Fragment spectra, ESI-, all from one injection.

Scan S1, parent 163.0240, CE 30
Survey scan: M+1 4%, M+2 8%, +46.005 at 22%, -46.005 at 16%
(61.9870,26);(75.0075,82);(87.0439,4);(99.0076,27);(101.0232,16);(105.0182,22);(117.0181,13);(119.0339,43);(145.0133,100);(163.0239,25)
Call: Tentative composition C5H7O6-. This spectrum alone may not be enough to confirm it. RT 9.0 min.
Peaks: 75.0075: C2H3O3- | 99.0076: C4H3O3- | 101.0232: C4H5O3- | 105.0182: C3H5O4- | 117.0181: C4H5O4- | 119.0339: C4H7O4- | 145.0133: C5H5O5- | 163.0239: precursor

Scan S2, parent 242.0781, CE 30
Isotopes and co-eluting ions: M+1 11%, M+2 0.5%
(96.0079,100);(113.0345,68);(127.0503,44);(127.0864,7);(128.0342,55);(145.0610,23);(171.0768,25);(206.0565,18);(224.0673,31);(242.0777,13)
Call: [M-H]- of C9H13N3O5, probably gamma-Glutamyl-beta-cyanoalanine, N#CCC(NC(=O)CCC(N)C(=O)O)C(=O)O. Class: Carboxylic acids and derivatives. RT 9.1 min.
Peaks: 96.0079: C4H2NO2- | 113.0345: C4H5N2O2- from *NC(CC#N)C(=O)O | 127.0503: C5H7N2O2- | 127.0864: C6H11N2O- | 128.0342: C5H6NO3- from *C(=O)CCC(N)C(=O)O | 145.0610: C5H9N2O3- | 171.0768: C7H11N2O3- | 206.0565: C9H8N3O3- | 242.0777: precursor
Possible structures for C9H13N3O5 [M-H]- (probability): 81% gamma-Glutamyl-beta-cyanoalanine, N#CCC(NC(=O)CCC(N)C(=O)O)C(=O)O | 19% something else

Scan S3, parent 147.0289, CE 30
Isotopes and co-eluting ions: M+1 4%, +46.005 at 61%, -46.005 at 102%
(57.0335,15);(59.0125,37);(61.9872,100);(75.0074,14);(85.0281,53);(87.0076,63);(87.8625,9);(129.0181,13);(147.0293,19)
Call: The ion is C5H7O5-. RT 9.1 min.
Peaks: 57.0335: C3H5O- | 59.0125: C2H3O2- | 75.0074: C2H3O3- | 85.0281: C4H5O2- | 87.0076: C3H3O3- | 129.0181: C5H5O4- | 147.0293: precursor

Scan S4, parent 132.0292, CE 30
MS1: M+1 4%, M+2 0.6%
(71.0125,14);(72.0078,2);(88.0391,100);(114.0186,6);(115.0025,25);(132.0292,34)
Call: Tentatively Aspartic acid, NC(CC(=O)O)C(=O)O (C4H7NO4, [M-H]-). Class: Carboxylic acids and derivatives. RT 9.1 min.
Peaks: 71.0125: C3H3O2- | 88.0391: C3H6NO2- | 114.0186: C4H4NO3- | 115.0025: C4H3O4- | 132.0292: precursor
Possible structures for C4H7NO4 [M-H]- (probability): 55% Aspartic acid, NC(CC(=O)O)C(=O)O | 45% something else

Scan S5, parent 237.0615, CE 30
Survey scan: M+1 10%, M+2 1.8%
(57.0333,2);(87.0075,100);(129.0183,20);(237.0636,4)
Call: Tentatively O=C(O)C(=O)CC(O)C(O)C(O)C(O)CO (C8H14O8, [M-H]-). RT 9.1 min.
Peaks: 87.0075: C3H3O3- | 129.0183: C5H5O4-
Possible structures for C8H14O8 [M-H]- (probability): 52% O=C(O)C(=O)CC(O)C(O)C(O)C(O)CO | 26% 3-Deoxy-manno-oct-2-ulosonic acid, O=C(O)C1(O)CC(O)C(O)C(C(O)CO)O1 | 22% something else

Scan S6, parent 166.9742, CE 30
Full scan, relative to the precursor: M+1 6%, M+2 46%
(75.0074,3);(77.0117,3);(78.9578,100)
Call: Likely formula C3H5O6P ([M-H]-, ion C3H4O6P-). A better scan would help confirm this. RT 9.1 min.
Peaks: 78.9578: O3P-
Possible structures for C3H5O6P [M-H]- (probability): 13% Phosphoenolpyruvate, C=C(OP(=O)(O)O)C(=O)O | 3% Phosphonopyruvate, O=C(O)C(=O)CP(=O)(O)O | 3% phosphono 2-hydroxyprop-2-enoate, C=C(O)C(=O)OP(=O)(O)O | 3% 3-phosphonooxyprop-2-enoic acid, O=C(O)C=COP(=O)(O)O | 78% something else

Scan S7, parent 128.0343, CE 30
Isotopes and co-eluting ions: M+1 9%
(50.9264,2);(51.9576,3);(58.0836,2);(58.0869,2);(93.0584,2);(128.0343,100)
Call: Tentative composition C5H6NO3-. A better scan would help confirm this. RT 9.1 min.

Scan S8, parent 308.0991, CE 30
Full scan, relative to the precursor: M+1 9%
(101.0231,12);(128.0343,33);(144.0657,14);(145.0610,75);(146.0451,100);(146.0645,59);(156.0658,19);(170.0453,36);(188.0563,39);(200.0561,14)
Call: Likely formula C11H19NO9 ([M-H]-, ion C11H18NO9-). RT 9.1 min.
Peaks: 101.0231: C4H5O3- | 128.0343: C5H6NO3- | 144.0657: C6H10NO3- | 146.0451: C5H8NO4- | 156.0658: C7H10NO3- | 170.0453: C7H8NO4- | 200.0561: C8H10NO5-
Possible structures for C11H19NO9 [M-H]- (probability): 22% O=C(O)CCC(NC1OC(CO)C(O)C(O)C1O)C(=O)O | 16% NC(CCC(=O)OC1OC(CO)C(O)C(O)C1O)C(=O)O | 8% O=C(O)CCC(NCC(=O)C(O)C(O)C(O)CO)C(=O)O | 54% something else

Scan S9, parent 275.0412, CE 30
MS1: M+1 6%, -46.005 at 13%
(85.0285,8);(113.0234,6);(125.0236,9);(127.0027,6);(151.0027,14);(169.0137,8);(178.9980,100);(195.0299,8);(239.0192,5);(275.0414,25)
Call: Tentative composition C10H11O9-. RT 9.1 min.
Peaks: 85.0285: C4H5O2- | 113.0234: C5H5O3- | 125.0236: C6H5O3- | 127.0027: C5H3O4- | 169.0137: C7H5O5- | 239.0192: C10H7O7- | 275.0414: precursor

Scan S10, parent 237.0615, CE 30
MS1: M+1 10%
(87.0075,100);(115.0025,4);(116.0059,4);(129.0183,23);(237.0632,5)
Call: Tentatively O=C(O)C(=O)CC(O)C(O)C(O)C(O)CO (C8H14O8, [M-H]-). RT 9.1 min.
Peaks: 87.0075: C3H3O3- | 115.0025: C4H3O4- | 129.0183: C5H5O4-
Possible structures for C8H14O8 [M-H]- (probability): 52% O=C(O)C(=O)CC(O)C(O)C(O)C(O)CO | 26% 3-Deoxy-manno-oct-2-ulosonic acid, O=C(O)C1(O)CC(O)C(O)C(C(O)CO)O1 | 22% something else

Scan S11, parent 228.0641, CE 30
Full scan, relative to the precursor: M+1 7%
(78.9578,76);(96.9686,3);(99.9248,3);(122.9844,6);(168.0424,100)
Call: [M+HCOO]- of C5H14NO4P, probably Phosphocholine, C[N+](C)(C)CCOP(=O)([O-])O. RT 9.1 min.
Peaks: 78.9578: O3P- metaphosphate | 122.9844: C2H4O4P- | 168.0424: C4H11NO4P- from *[N+](C)(C)CCOP(=O)([O-])O
Possible structures (probability): 88% Phosphocholine, C[N+](C)(C)CCOP(=O)([O-])O as [M+HCOO]- | 3% Demanyl phosphate, CN(C)CCOP(=O)(O)O as [M+CH3COO]- | 9% something else

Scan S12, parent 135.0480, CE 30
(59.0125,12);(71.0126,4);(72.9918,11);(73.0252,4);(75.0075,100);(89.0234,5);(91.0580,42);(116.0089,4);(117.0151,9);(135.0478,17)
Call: Precursor loses CO2 to 91.0580. By mass alone: 59.0125 C2H3O2-. Formula: undetermined. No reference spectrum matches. The spectrum may be mixed. RT 9.1 min.

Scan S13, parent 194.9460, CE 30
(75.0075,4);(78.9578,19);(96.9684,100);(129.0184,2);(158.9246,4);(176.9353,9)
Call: Likely inorganic or metal-containing ion. The spectrum may be mixed. RT 9.1 min.

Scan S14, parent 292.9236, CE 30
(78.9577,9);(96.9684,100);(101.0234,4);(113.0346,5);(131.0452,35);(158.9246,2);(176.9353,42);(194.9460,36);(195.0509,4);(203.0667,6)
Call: Likely inorganic or metal-containing ion. RT 9.2 min.

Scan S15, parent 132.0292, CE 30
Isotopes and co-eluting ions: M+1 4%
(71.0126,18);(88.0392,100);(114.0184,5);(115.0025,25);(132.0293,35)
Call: Tentatively Aspartic acid, NC(CC(=O)O)C(=O)O (C4H7NO4, [M-H]-). Class: Carboxylic acids and derivatives. RT 9.2 min.
Peaks: 71.0126: C3H3O2- | 88.0392: C3H6NO2- | 114.0184: C4H4NO3- | 115.0025: C4H3O4- | 132.0293: precursor
Possible structures for C4H7NO4 [M-H]- (probability): 55% Aspartic acid, NC(CC(=O)O)C(=O)O | 45% something else

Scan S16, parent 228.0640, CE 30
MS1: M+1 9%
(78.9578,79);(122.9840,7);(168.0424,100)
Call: [M+HCOO]- of C5H14NO4P, probably Phosphocholine, C[N+](C)(C)CCOP(=O)([O-])O. RT 9.2 min.
Peaks: 78.9578: O3P- metaphosphate | 122.9840: C2H4O4P- | 168.0424: C4H11NO4P- from *[N+](C)(C)CCOP(=O)([O-])O
Possible structures (probability): 88% Phosphocholine, C[N+](C)(C)CCOP(=O)([O-])O as [M+HCOO]- | 3% Demanyl phosphate, CN(C)CCOP(=O)(O)O as [M+CH3COO]- | 9% something else

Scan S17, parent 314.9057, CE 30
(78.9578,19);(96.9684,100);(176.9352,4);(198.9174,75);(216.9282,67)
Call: Likely inorganic or metal-containing ion. RT 9.2 min.

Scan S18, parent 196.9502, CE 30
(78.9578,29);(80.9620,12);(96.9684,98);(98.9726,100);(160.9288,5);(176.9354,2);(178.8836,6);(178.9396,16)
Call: Likely inorganic or metal-containing ion. RT 9.2 min.

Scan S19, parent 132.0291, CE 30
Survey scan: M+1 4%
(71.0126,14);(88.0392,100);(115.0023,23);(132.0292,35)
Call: Tentatively Aspartic acid, NC(CC(=O)O)C(=O)O (C4H7NO4, [M-H]-). Class: Carboxylic acids and derivatives. RT 9.2 min.
Peaks: 71.0126: C3H3O2- | 88.0392: C3H6NO2- | 115.0023: C4H3O4- | 132.0292: precursor
Possible structures for C4H7NO4 [M-H]- (probability): 55% Aspartic acid, NC(CC(=O)O)C(=O)O | 45% something else

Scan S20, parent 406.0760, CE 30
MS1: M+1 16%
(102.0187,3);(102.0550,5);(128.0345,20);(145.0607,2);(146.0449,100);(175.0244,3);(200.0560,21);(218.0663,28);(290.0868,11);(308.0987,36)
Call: By mass alone: 128.0345 C5H6NO3-, 102.0550 C4H8NO2-. Formula: undetermined. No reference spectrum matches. RT 9.2 min.

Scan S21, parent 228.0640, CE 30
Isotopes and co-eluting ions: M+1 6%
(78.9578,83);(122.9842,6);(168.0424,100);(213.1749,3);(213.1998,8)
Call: [M+HCOO]- of C5H14NO4P, probably Phosphocholine, C[N+](C)(C)CCOP(=O)([O-])O. RT 9.2 min.
Peaks: 78.9578: O3P- metaphosphate | 122.9842: C2H4O4P- | 168.0424: C4H11NO4P- from *[N+](C)(C)CCOP(=O)([O-])O
Possible structures (probability): 88% Phosphocholine, C[N+](C)(C)CCOP(=O)([O-])O as [M+HCOO]- | 3% Demanyl phosphate, CN(C)CCOP(=O)(O)O as [M+CH3COO]- | 9% something else

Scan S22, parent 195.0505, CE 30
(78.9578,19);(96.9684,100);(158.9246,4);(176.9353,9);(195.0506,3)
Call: Tentative composition C6H11O7-. Some main peaks are unassigned, so the spectrum may be mixed. The spectrum may be mixed. RT 9.2 min.

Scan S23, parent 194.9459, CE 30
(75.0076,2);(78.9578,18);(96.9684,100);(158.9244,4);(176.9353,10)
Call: Likely inorganic or metal-containing ion. RT 9.3 min.

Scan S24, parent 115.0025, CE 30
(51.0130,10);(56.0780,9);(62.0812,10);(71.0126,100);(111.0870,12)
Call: Precursor loses CO2 to 71.0126. By mass alone: 71.0126 C3H3O2-. Formula: undetermined. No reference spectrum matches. RT 9.3 min.

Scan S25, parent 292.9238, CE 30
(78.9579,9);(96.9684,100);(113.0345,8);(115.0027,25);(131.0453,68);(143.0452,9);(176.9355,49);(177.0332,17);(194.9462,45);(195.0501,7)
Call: Likely inorganic or metal-containing ion. A better scan would help confirm this. RT 9.3 min.

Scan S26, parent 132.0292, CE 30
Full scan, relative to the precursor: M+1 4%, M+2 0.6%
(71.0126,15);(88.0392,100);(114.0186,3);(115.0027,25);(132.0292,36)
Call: Tentatively Aspartic acid, NC(CC(=O)O)C(=O)O (C4H7NO4, [M-H]-). Class: Carboxylic acids and derivatives. RT 9.3 min.
Peaks: 71.0126: C3H3O2- | 88.0392: C3H6NO2- | 115.0027: C4H3O4- | 132.0292: precursor
Possible structures for C4H7NO4 [M-H]- (probability): 55% Aspartic acid, NC(CC(=O)O)C(=O)O | 45% something else

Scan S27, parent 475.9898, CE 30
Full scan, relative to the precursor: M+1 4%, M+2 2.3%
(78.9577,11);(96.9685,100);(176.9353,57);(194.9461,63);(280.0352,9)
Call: Likely inorganic or metal-containing ion. RT 9.3 min.

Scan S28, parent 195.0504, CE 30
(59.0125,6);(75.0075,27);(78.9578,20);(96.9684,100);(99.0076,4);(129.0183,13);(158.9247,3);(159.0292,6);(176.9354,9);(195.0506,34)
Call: Likely Gluconic acid, O=C(O)C(O)C(O)C(O)C(O)CO or a close isomer (C6H12O7, [M-H]-). Some main peaks are unassigned, so the spectrum may be mixed. The spectrum may be mixed. RT 9.3 min.

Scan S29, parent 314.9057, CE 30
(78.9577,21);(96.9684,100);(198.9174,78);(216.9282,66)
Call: Likely inorganic or metal-containing ion. RT 9.3 min.

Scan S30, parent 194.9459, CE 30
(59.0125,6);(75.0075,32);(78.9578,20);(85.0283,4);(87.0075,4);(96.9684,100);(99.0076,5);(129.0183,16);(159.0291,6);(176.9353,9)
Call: Reads as salt cluster ion (C2H5O6PK-). RT 9.3 min.

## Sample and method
Organism or sample type: Arabidopsis thaliana
Instrument: Thermo Q Exactive HF hybrid Orbitrap
Material: plant tissue
Method: HILIC amide, negative mode
Dataset: Arabidopsis Nit1 knockout metabolomics
